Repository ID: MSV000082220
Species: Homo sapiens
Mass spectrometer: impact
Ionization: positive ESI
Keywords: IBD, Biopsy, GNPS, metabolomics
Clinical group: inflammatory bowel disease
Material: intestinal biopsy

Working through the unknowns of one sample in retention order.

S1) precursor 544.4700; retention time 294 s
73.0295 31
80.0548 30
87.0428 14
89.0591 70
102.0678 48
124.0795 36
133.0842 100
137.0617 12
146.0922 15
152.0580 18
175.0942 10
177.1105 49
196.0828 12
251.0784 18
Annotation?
Fragments with one fitting formula: 89.0591 C4H9O2+, 87.0428 C4H7O2+. Often a marker: 89.0591 (polyethylene glycol unit); isomers are possible.

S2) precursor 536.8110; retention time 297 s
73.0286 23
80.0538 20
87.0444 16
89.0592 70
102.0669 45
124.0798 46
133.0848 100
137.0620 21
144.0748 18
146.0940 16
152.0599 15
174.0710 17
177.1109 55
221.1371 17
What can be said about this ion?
Fragments with one fitting formula: 89.0592 C4H9O2+, 87.0444 C4H7O2+, 73.0286 C3H5O2+. Often a marker: 89.0592 (polyethylene glycol unit); isomers are possible.

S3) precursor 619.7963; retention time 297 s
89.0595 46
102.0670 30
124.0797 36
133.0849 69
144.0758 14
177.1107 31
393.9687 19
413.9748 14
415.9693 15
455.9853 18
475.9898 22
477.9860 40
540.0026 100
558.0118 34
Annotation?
Fragments with one fitting formula: 89.0595 C4H9O2+. Often a marker: 89.0595 (polyethylene glycol unit); isomers are possible.

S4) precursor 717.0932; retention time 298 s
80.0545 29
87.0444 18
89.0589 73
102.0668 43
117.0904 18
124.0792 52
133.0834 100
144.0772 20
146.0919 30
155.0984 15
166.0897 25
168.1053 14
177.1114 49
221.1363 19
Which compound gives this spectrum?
Fragments with one fitting formula: 117.0904 C6H13O2+, 89.0589 C4H9O2+, 87.0444 C4H7O2+. Often a marker: 89.0589 (polyethylene glycol unit); isomers are possible.

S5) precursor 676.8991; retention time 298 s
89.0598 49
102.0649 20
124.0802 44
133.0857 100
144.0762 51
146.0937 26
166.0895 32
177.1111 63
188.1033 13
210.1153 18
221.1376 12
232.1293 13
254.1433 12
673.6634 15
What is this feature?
Fragments with one fitting formula: 102.0649 C3H8N3O+, 89.0598 C4H9O2+. Often a marker: 89.0598 (polyethylene glycol unit); isomers are possible.
